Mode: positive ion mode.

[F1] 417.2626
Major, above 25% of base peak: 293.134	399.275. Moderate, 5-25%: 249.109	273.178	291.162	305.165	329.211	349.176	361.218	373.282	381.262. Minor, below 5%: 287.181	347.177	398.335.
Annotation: Ion formula probably C25H37O5+. A better scan would help confirm this. Some main peaks are unassigned, so the spectrum may be mixed. Observed at 405 s.

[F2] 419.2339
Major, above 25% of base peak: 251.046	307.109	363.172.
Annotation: [M+H]+ of C24H35O4P; a weak lead is CC(C)(C)c1ccc(OP(=O)(O)Oc2ccccc2C(C)(C)C)c(C(C)(C)C)c1 or something close to it. Class: Organic phosphoric acids and derivatives. Observed at 418 s.
Possible structures for C24H35O4P [M+H]+ (probability): CC(C)(C)c1ccc(OP(=O)(O)Oc2ccccc2C(C)(C)C)c(C(C)(C)C)c1 (0.22) | CC(C)(C)c1ccc(OP(=O)(O)Oc2ccc(C(C)(C)C)cc2C(C)(C)C)cc1 (in silico) (0.05) | none of these (0.73)

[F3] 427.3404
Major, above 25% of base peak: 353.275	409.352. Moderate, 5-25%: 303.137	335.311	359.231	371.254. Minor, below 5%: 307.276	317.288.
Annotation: Ion formula probably C25H47O5+. A better scan would help confirm this. Some main peaks are unassigned, so the spectrum may be mixed. Observed at 416 s.

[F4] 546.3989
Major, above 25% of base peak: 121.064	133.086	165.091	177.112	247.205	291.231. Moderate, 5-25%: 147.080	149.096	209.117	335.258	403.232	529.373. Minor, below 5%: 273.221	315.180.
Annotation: [M+NH4]+ of C29H52O8; a weak lead is CCCCCCCCCc1ccc(OCCOCCOCCOCCOCCOCCOCCO)cc1 or something close to it. Observed at 408 s.
Possible structures for C29H52O8 [M+NH4]+ (probability): CCCCCCCCCc1ccc(OCCOCCOCCOCCOCCOCCOCCO)cc1 (0.21) | CCCCCCC(C)(C)c1ccc(OCCOCCOCCOCCOCCOCCOCCO)cc1 (0.17) | none of these (0.62)

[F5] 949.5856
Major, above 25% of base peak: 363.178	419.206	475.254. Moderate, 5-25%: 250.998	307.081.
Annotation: Ion formula probably C56H87O8P2+. A better scan would help confirm this. Observed at 418 s.

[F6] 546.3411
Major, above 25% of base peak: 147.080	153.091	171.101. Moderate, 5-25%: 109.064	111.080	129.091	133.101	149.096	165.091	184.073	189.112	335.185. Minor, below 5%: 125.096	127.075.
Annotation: Ion formula probably C31H48NO7+. Observed at 433 s.

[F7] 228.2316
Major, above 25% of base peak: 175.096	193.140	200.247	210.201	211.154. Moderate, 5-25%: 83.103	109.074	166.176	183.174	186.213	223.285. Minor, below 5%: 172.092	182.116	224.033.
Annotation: Ion formula probably C14H30NO+. A better scan would help confirm this. Some main peaks are unassigned, so the spectrum may be mixed. Observed at 441 s.

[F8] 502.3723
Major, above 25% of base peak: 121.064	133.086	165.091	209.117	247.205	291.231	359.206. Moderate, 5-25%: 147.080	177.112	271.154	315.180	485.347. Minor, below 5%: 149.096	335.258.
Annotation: [M+NH4]+ of C27H48O7; a weak lead is CCCCCCCCCc1ccc(OCCOCCOCCOCCOCCOCCO)cc1 or something close to it. Class: Benzene and substituted derivatives. Observed at 414 s.
Possible structures for C27H48O7 [M+NH4]+ (probability): CCCCCCCCCc1ccc(OCCOCCOCCOCCOCCOCCO)cc1 (0.37) | CCCCCCC(C)(C)c1ccc(OCCOCCOCCOCCOCCOCCO)cc1 (0.29) | CCC(C)CCC(CC)c1ccc(OCCOCCOCCOCCOCCOCCO)cc1 (0.04) | none of these (0.30)

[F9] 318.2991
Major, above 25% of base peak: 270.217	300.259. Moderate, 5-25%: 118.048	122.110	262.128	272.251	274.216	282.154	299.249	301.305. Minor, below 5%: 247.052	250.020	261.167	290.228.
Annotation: Ion formula probably C18H40NO3+. Some main peaks are unassigned, so the spectrum may be mixed. Observed at 412 s.

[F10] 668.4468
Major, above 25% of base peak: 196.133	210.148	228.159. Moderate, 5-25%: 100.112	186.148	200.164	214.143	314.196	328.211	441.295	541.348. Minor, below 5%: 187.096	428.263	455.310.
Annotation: [M+H]+ of C35H61N3O9; a weak lead is CCC(C)C1C(=O)OC(C(C)C)C(=O)N(C)C(CC(C)C)C(=O)OC(C(C)C)C(=O)N(C)C(C(C)C)C(=O)OC(C(C)C)C(=O)N1C or something close to it. Class: Peptidomimetics. Observed at 405 s.
Possible structures for C35H61N3O9 [M+H]+ (probability): Enniatin A1, CCC(C)C1C(=O)OC(C(C)C)C(=O)N(C)C(C(C)CC)C(=O)OC(C(C)C)C(=O)N(C)C(C(C)C)C(=O)OC(C(C)C)C(=O)N1C (0.30) | CCC(C)C1C(=O)OC(C(C)C)C(=O)N(C)C(CC(C)C)C(=O)OC(C(C)C)C(=O)N(C)C(C(C)C)C(=O)OC(C(C)C)C(=O)N1C (0.07) | Enniatin E, CCC(C)C1C(=O)OC(C(C)C)C(=O)N(C)C(C(C)C)C(=O)OC(C(C)C)C(=O)N(C)C(CC(C)C)C(=O)OC(C(C)C)C(=O)N1C (0.04) | CCC(C)C1C(=O)OC(C(C)C)C(=O)N(C)C(C(C)C)C(=O)OC(C(C)C)C(=O)N(C)C(C(C)C)C(=O)OC(CC(C)C)C(=O)N1C (0.03) | none of these (0.56)

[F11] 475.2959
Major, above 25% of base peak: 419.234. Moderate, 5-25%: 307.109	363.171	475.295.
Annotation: Tentatively bis(2,4-ditert-butylphenyl) hydrogen phosphate, CC(C)(C)c1ccc(OP(=O)(O)Oc2ccc(C(C)(C)C)cc2C(C)(C)C)c(C(C)(C)C)c1 (C28H43O4P, [M+H]+). Class: Organic phosphoric acids and derivatives. Observed at 435 s.
Possible structures for C28H43O4P [M+H]+ (probability): bis(2,4-ditert-butylphenyl) hydrogen phosphate, CC(C)(C)c1ccc(OP(=O)(O)Oc2ccc(C(C)(C)C)cc2C(C)(C)C)c(C(C)(C)C)c1 (0.69) | none of these (0.31)

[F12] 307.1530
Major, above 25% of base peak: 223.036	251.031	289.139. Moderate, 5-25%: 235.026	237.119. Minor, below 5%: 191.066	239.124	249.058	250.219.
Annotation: Ion formula probably C17H23O5+. Some main peaks are unassigned, so the spectrum may be mixed. Observed at 410 s.

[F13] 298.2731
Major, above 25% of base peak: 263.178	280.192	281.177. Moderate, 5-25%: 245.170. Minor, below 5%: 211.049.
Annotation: Ion formula probably C18H36NO2+. Some main peaks are unassigned, so the spectrum may be mixed. Observed at 416 s.

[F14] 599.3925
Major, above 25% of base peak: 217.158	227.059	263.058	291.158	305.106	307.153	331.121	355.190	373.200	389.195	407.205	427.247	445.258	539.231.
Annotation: Ion formula probably C36H55O7+. Observed at 435 s.

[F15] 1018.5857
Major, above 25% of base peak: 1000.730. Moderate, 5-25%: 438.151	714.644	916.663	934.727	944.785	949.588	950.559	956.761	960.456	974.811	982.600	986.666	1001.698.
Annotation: Ion formula probably C58H84NO14+. Another ion of the same compound would help confirm this. Observed at 433 s.

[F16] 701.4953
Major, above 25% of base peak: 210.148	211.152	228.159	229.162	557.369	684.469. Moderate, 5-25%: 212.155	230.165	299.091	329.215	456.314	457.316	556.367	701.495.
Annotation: Likely Enniatin A, CCC(C)C1C(=O)OC(C(C)C)C(=O)N(C)C(C(C)CC)C(=O)OC(C(C)C)C(=O)N(C)C(C(C)CC)C(=O)OC(C(C)C)C(=O)N1C or a close isomer (C36H63N3O9, [M+NH4]+). The selected precursor is its M+2 isotope peak. Observed at 426 s.

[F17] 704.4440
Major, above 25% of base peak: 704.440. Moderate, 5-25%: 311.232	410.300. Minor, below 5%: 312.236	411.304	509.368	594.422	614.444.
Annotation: [M+Na]+ of C36H63N3O9; a weak lead is Enniatin A, CCC(C)C1C(=O)OC(C(C)C)C(=O)N(C)C(C(C)CC)C(=O)OC(C(C)C)C(=O)N(C)C(C(C)CC)C(=O)OC(C(C)C)C(=O)N1C or something close to it. Class: Peptidomimetics. Another ion of the same compound would help confirm this. Observed at 427 s.

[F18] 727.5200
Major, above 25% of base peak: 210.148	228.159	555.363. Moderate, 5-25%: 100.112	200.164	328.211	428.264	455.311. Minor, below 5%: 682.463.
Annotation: Ion formula probably C38H71N4O9+. Observed at 426 s.

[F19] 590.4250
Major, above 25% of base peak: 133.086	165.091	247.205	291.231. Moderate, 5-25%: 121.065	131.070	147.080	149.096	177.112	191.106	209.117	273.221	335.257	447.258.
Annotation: [M+NH4]+ of C31H56O9; a weak lead is CCCCCCCCCc1ccc(OCCOCCOCCOCCOCCOCCOCCOCCO)cc1 or something close to it. Observed at 410 s.
Possible structures for C31H56O9 [M+NH4]+ (probability): CCCCCCCCCc1ccc(OCCOCCOCCOCCOCCOCCOCCOCCO)cc1 (0.32) | CCCCCCC(C)(C)c1ccc(OCCOCCOCCOCCOCCOCCOCCOCCO)cc1 (0.06) | CCC(C)CCC(CC)c1ccc(OCCOCCOCCOCCOCCOCCOCCOCCO)cc1 (0.04) | CCCCC(CCCC)c1ccc(OCCOCCOCCOCCOCCOCCOCCOCCO)cc1 (0.04) | CCCCCC(C)(CC)c1ccc(OCCOCCOCCOCCOCCOCCOCCOCCO)cc1 (0.03) | none of these (0.51)

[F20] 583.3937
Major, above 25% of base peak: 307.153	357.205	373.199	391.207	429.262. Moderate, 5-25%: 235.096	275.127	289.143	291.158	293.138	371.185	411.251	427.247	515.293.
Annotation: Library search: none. Formula: undetermined. Observed at 427 s.

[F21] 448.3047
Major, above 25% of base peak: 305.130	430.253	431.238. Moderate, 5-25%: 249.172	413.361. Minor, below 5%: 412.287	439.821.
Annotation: Ion formula probably C26H42NO5+. A better scan would help confirm this. Some main peaks are unassigned, so the spectrum may be mixed. Observed at 443 s.

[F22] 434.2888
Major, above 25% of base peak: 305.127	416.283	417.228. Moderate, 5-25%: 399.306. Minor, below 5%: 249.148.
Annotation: Ion formula probably C25H40NO5+. A better scan would help confirm this. Observed at 409 s.

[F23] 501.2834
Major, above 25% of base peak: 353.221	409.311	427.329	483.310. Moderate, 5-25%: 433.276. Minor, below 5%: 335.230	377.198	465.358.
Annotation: Ion formula probably C29H41O7+. A better scan would help confirm this. Some main peaks are unassigned, so the spectrum may be mixed. Observed at 439 s.

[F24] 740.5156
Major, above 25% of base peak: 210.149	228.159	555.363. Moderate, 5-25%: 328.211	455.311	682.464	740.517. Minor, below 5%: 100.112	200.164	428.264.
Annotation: Ion formula probably C38H70N5O9+. Another ion of the same compound would help confirm this. Observed at 425 s.

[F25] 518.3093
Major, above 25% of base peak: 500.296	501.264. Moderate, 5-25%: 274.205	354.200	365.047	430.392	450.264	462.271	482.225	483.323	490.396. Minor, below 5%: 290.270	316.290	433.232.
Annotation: Ion formula probably C29H44NO7+. Another ion of the same compound would help confirm this. Observed at 430 s.

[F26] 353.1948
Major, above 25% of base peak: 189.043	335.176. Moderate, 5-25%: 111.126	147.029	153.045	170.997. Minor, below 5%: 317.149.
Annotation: Composition C19H29O6+; not identified further. A better scan would help confirm this. Some main peaks are unassigned, so the spectrum may be mixed. Observed at 437 s.

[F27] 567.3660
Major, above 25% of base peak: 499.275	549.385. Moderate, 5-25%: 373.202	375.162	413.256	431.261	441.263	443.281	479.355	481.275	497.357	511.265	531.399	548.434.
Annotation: Composition C35H51O6+; not identified further. A better scan would help confirm this. Some main peaks are unassigned, so the spectrum may be mixed. Observed at 414 s.

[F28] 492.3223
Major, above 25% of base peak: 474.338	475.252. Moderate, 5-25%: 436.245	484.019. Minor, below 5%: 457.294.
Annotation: Ion formula probably C28H47NO4P+. Another ion of the same compound would help confirm this. Some main peaks are unassigned, so the spectrum may be mixed. Observed at 414 s.

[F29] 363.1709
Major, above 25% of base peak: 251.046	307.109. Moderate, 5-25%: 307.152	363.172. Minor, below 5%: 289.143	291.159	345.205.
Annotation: Ion formula probably C20H28O4P+. Class: Organic phosphoric acids and derivatives. Observed at 420 s.
Possible structures for C20H27O4P [M+H]+ (probability): bis(4-tert-butylphenyl) hydrogen phosphate, CC(C)(C)c1ccc(OP(=O)(O)Oc2ccc(C(C)(C)C)cc2)cc1 (0.17) | dibutyl (4-phenylphenyl) phosphate, CCCCOP(=O)(OCCCC)Oc1ccc(-c2ccccc2)cc1 (0.06) | bis(2-tert-butylphenyl) hydrogen phosphate, CC(C)(C)c1ccccc1OP(=O)(O)Oc1ccccc1C(C)(C)C (0.03) | none of these (0.74)

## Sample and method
Source given for the study: soil microbial community
Acquired on: LTQ Orbitrap Velos Pro
Material: arid grassland soil
Treatment: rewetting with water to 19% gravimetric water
Time: 90 min after wet-up
Method: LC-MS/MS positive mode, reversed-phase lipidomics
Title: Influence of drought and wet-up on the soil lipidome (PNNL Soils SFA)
Keywords: soil lipidomics, drought, wet-up
Accession: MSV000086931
